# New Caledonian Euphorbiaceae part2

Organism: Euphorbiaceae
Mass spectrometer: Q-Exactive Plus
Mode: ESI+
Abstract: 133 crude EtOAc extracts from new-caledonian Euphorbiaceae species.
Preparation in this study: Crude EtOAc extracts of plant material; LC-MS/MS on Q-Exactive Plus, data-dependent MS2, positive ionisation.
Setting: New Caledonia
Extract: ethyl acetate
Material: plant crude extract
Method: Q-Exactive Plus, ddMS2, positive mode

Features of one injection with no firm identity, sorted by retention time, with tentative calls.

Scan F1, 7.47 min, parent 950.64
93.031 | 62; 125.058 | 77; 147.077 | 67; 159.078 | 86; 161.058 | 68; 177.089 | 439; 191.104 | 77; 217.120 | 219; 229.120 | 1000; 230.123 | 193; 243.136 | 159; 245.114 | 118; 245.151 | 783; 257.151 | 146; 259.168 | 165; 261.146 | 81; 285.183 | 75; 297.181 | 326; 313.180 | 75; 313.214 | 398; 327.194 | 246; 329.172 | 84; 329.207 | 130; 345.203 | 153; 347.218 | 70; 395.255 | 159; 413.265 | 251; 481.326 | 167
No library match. Formula: undetermined.

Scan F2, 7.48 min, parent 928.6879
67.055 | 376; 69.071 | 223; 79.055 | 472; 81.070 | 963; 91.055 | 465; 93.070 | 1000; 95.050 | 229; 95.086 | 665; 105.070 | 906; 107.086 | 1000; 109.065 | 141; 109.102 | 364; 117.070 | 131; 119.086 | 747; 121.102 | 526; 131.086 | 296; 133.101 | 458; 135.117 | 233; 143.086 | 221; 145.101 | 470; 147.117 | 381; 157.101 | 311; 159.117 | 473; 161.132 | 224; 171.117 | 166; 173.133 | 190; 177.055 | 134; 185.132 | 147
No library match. Formula: undetermined. By mass alone: 173.133 C13H17+, 171.117 C13H15+, 161.132 C12H17+, 159.117 C12H15+, 157.101 C12H13+, 147.117 C11H15+, 145.101 C11H13+, 143.086 C11H11+, 135.117 C10H15+, 133.101 C10H13+, 131.086 C10H11+, 119.086 C9H11+, 117.070 C9H9+, 109.102 C8H13+, 109.065 C7H9O+, 107.086 C8H11+, 105.070 C8H9+, 95.086 C7H11+, 95.050 C6H7O+, 93.070 C7H9+, 91.055 C7H7+, 81.070 C6H9+, 79.055 C6H7+, 69.071 C5H9+, 67.055 C5H7+. Often a marker: 91.055 (benzyl or tropylium); isomers are possible.

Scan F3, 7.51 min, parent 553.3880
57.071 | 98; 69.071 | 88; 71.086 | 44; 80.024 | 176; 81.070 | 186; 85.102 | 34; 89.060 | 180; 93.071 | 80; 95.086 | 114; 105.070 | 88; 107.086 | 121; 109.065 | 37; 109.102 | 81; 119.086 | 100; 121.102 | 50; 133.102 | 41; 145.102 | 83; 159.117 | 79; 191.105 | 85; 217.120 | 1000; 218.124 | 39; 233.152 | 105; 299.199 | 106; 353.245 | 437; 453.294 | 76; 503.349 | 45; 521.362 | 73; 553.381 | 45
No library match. Formula: undetermined. By mass alone: 159.117 C12H15+, 145.102 C11H13+, 119.086 C9H11+, 109.102 C8H13+, 107.086 C8H11+, 105.070 C8H9+, 95.086 C7H11+, 93.071 C7H9+, 89.060 C4H9O2+, 81.070 C6H9+. Often a marker: 89.060 (polyethylene glycol unit); isomers are possible.

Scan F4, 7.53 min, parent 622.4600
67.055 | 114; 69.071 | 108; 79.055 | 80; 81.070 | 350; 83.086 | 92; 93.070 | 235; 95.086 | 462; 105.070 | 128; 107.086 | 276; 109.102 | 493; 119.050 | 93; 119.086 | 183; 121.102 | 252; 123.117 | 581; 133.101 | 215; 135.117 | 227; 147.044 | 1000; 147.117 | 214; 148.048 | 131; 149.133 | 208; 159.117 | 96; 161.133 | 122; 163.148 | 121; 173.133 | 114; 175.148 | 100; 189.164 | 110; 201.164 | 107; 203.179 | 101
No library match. Formula: undetermined. By mass alone: 173.133 C13H17+, 163.148 C12H19+, 161.133 C12H17+, 159.117 C12H15+, 149.133 C11H17+, 147.117 C11H15+, 135.117 C10H15+, 133.101 C10H13+, 123.117 C9H15+, 119.086 C9H11+, 109.102 C8H13+, 107.086 C8H11+, 105.070 C8H9+, 95.086 C7H11+, 93.070 C7H9+, 83.086 C6H11+, 81.070 C6H9+, 79.055 C6H7+, 69.071 C5H9+.

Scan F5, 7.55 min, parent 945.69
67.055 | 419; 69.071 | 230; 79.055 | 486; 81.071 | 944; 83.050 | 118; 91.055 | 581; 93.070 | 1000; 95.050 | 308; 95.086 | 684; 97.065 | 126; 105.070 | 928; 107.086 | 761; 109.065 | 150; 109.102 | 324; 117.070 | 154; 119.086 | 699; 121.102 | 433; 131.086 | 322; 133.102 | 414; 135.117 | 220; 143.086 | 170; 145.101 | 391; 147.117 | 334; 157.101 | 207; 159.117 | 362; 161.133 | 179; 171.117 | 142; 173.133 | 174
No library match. Formula: undetermined. By mass alone: 173.133 C13H17+, 171.117 C13H15+, 161.133 C12H17+, 159.117 C12H15+, 157.101 C12H13+, 147.117 C11H15+, 145.101 C11H13+, 143.086 C11H11+, 135.117 C10H15+, 133.102 C10H13+, 131.086 C10H11+, 119.086 C9H11+, 117.070 C9H9+, 109.102 C8H13+, 109.065 C7H9O+, 107.086 C8H11+, 105.070 C8H9+, 97.065 C6H9O+, 95.086 C7H11+, 95.050 C6H7O+, 93.070 C7H9+, 91.055 C7H7+, 83.050 C5H7O+, 81.071 C6H9+, 79.055 C6H7+, 69.071 C5H9+, 67.055 C5H7+. Often a marker: 91.055 (benzyl or tropylium); isomers are possible.

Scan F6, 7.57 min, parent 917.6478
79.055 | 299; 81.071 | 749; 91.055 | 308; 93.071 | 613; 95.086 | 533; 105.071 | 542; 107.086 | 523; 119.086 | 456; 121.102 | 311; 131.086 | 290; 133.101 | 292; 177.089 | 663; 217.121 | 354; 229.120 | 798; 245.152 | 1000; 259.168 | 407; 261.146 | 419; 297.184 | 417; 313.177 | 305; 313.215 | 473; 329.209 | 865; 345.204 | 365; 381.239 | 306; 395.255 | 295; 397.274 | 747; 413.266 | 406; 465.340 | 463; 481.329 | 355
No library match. Formula: undetermined. By mass alone: 133.101 C10H13+, 131.086 C10H11+, 119.086 C9H11+, 107.086 C8H11+, 105.071 C8H9+, 95.086 C7H11+, 93.071 C7H9+, 91.055 C7H7+, 81.071 C6H9+, 79.055 C6H7+. Often a marker: 91.055 (benzyl or tropylium); isomers are possible.

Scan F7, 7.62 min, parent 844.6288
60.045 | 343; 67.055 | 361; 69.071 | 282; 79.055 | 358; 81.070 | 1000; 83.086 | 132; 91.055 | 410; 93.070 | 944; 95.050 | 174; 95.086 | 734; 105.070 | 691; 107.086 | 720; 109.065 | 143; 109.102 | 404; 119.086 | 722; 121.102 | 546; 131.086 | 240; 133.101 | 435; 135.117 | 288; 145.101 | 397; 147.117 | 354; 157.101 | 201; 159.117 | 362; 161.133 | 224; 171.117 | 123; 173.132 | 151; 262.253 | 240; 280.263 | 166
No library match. Formula: undetermined. By mass alone: 173.132 C13H17+, 171.117 C13H15+, 161.133 C12H17+, 159.117 C12H15+, 157.101 C12H13+, 147.117 C11H15+, 145.101 C11H13+, 135.117 C10H15+, 133.101 C10H13+, 131.086 C10H11+, 119.086 C9H11+, 109.102 C8H13+, 109.065 C7H9O+, 107.086 C8H11+, 105.070 C8H9+, 95.086 C7H11+, 95.050 C6H7O+, 93.070 C7H9+, 91.055 C7H7+, 83.086 C6H11+, 81.070 C6H9+, 79.055 C6H7+, 69.071 C5H9+, 67.055 C5H7+. Often a marker: 91.055 (benzyl or tropylium); isomers are possible.

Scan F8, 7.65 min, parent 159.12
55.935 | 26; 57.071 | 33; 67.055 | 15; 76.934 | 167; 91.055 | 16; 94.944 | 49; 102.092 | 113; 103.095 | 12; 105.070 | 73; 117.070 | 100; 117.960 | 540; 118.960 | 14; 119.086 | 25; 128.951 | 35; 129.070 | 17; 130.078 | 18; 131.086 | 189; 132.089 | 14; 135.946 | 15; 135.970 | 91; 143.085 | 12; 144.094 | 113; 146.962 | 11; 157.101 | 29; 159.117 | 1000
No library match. Formula: undetermined.

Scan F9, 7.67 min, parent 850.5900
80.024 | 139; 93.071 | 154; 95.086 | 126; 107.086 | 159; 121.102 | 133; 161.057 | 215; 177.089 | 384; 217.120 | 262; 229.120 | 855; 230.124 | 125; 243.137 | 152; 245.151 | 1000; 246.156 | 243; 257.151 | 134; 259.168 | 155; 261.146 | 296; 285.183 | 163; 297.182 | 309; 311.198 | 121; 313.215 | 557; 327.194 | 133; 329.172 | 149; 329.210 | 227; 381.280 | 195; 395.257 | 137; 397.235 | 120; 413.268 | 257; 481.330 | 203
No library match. Formula: undetermined. By mass alone: 107.086 C8H11+, 95.086 C7H11+, 80.024 C3H2N3+.

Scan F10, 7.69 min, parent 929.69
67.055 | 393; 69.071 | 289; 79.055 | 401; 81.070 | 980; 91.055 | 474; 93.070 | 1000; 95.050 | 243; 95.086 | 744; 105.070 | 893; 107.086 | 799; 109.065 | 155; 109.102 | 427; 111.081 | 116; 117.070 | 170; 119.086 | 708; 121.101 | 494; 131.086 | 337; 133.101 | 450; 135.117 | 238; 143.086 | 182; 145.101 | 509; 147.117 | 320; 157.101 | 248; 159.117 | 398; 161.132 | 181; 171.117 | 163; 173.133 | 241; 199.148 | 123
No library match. Formula: undetermined. By mass alone: 173.133 C13H17+, 171.117 C13H15+, 161.132 C12H17+, 159.117 C12H15+, 157.101 C12H13+, 147.117 C11H15+, 145.101 C11H13+, 143.086 C11H11+, 135.117 C10H15+, 133.101 C10H13+, 131.086 C10H11+, 119.086 C9H11+, 117.070 C9H9+, 111.081 C7H11O+, 109.102 C8H13+, 109.065 C7H9O+, 107.086 C8H11+, 105.070 C8H9+, 95.086 C7H11+, 95.050 C6H7O+, 93.070 C7H9+, 91.055 C7H7+, 81.070 C6H9+, 79.055 C6H7+, 69.071 C5H9+, 67.055 C5H7+. Often a marker: 91.055 (benzyl or tropylium); isomers are possible.

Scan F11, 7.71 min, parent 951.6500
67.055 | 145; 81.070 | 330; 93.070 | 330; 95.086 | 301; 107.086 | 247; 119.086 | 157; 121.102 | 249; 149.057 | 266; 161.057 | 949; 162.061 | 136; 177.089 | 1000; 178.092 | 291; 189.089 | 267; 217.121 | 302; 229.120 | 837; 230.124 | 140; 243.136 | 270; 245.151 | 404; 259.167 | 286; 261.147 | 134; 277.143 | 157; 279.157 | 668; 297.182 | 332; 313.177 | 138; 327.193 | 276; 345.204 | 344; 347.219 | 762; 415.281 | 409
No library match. Formula: undetermined. By mass alone: 119.086 C9H11+, 107.086 C8H11+, 95.086 C7H11+, 93.070 C7H9+, 81.070 C6H9+, 67.055 C5H7+.

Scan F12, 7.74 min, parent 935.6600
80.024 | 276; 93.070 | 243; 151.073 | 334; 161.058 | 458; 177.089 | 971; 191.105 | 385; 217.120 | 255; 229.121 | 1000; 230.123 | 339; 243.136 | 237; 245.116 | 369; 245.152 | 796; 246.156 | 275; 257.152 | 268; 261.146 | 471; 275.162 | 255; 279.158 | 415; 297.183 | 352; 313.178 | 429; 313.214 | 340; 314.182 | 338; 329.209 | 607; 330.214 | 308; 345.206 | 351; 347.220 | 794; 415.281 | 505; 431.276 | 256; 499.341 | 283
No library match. Formula: undetermined. By mass alone: 93.070 C7H9+, 80.024 C3H2N3+.

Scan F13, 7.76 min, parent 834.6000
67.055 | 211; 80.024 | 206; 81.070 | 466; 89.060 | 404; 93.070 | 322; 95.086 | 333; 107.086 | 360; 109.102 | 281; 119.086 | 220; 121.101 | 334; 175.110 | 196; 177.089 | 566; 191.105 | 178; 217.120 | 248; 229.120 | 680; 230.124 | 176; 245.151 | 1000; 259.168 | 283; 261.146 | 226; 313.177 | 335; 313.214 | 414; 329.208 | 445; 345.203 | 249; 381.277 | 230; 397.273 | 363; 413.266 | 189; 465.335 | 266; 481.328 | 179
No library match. Formula: undetermined. By mass alone: 119.086 C9H11+, 109.102 C8H13+, 107.086 C8H11+, 95.086 C7H11+, 93.070 C7H9+, 89.060 C4H9O2+, 81.070 C6H9+, 80.024 C3H2N3+, 67.055 C5H7+. Often a marker: 89.060 (polyethylene glycol unit); isomers are possible.

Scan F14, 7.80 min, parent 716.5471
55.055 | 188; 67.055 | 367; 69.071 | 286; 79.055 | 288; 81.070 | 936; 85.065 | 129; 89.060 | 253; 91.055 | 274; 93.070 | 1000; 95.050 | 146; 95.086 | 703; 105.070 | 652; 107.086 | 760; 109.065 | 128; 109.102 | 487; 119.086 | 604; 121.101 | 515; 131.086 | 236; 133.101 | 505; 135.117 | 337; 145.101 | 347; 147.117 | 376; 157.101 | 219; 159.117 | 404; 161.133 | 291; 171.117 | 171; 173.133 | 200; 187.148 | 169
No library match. Formula: undetermined. By mass alone: 173.133 C13H17+, 171.117 C13H15+, 161.133 C12H17+, 159.117 C12H15+, 157.101 C12H13+, 147.117 C11H15+, 145.101 C11H13+, 135.117 C10H15+, 133.101 C10H13+, 131.086 C10H11+, 119.086 C9H11+, 109.102 C8H13+, 109.065 C7H9O+, 107.086 C8H11+, 105.070 C8H9+, 95.086 C7H11+, 95.050 C6H7O+, 93.070 C7H9+, 91.055 C7H7+, 89.060 C4H9O2+, 85.065 C5H9O+, 81.070 C6H9+, 79.055 C6H7+, 69.071 C5H9+, 67.055 C5H7+. Often a marker: 91.055 (benzyl or tropylium), 89.060 (polyethylene glycol unit); isomers are possible.

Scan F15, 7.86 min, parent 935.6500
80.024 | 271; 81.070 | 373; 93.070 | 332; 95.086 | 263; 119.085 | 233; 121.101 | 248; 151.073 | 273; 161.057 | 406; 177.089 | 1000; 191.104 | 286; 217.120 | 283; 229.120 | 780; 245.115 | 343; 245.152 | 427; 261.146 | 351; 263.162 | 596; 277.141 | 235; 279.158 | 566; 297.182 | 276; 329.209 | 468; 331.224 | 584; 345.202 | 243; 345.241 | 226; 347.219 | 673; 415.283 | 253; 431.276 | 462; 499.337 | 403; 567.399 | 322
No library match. Formula: undetermined. By mass alone: 119.085 C9H11+, 95.086 C7H11+, 93.070 C7H9+, 81.070 C6H9+.

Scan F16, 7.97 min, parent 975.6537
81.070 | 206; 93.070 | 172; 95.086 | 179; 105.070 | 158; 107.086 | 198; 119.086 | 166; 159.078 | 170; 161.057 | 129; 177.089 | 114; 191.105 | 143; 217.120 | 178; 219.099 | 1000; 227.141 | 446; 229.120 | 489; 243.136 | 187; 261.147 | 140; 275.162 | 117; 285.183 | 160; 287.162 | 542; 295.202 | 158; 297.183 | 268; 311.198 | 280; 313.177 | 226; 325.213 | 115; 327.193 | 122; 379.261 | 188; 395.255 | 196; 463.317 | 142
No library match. Formula: undetermined. By mass alone: 119.086 C9H11+, 107.086 C8H11+, 105.070 C8H9+, 95.086 C7H11+, 93.070 C7H9+, 81.070 C6H9+.

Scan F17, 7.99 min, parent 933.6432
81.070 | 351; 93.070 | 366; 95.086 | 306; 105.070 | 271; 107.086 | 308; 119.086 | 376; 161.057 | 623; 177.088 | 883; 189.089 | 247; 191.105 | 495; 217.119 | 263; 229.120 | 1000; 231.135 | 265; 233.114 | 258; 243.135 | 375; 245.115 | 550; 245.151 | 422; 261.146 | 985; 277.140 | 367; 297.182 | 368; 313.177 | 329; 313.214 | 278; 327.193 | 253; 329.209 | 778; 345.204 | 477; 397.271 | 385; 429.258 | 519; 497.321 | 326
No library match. Formula: undetermined. By mass alone: 119.086 C9H11+, 107.086 C8H11+, 105.070 C8H9+, 95.086 C7H11+, 93.070 C7H9+, 81.070 C6H9+.

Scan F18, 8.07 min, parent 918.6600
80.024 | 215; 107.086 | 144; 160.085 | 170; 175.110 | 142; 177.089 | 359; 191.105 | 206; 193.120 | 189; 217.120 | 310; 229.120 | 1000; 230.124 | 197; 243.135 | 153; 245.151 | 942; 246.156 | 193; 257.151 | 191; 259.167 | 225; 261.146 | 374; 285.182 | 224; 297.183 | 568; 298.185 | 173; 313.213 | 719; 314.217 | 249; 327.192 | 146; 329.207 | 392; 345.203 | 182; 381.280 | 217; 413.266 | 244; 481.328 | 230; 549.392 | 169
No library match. Formula: undetermined. By mass alone: 107.086 C8H11+, 80.024 C3H2N3+.

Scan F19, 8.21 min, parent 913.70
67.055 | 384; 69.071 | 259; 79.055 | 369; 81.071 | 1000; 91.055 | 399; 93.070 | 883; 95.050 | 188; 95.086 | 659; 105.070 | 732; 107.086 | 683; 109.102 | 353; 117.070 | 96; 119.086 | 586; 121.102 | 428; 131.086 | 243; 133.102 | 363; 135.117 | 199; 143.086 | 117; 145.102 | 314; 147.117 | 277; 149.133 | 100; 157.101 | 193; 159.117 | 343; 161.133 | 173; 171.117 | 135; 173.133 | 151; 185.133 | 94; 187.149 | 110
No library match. Formula: undetermined. By mass alone: 173.133 C13H17+, 171.117 C13H15+, 161.133 C12H17+, 159.117 C12H15+, 157.101 C12H13+, 149.133 C11H17+, 147.117 C11H15+, 145.102 C11H13+, 143.086 C11H11+, 135.117 C10H15+, 133.102 C10H13+, 131.086 C10H11+, 119.086 C9H11+, 117.070 C9H9+, 109.102 C8H13+, 107.086 C8H11+, 105.070 C8H9+, 95.086 C7H11+, 95.050 C6H7O+, 93.070 C7H9+, 91.055 C7H7+, 81.071 C6H9+, 79.055 C6H7+. Often a marker: 91.055 (benzyl or tropylium); isomers are possible.
